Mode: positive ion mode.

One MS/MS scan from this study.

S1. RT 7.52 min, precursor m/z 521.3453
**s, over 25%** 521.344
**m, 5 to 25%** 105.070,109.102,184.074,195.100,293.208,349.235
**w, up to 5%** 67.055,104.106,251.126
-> Low-mass fragments fit 109.102 C8H13+, 105.070 C8H9+, 104.106 C5H14NO+, 67.055 C5H7+. Commonly read as 104.106 (choline), though other structures fit.
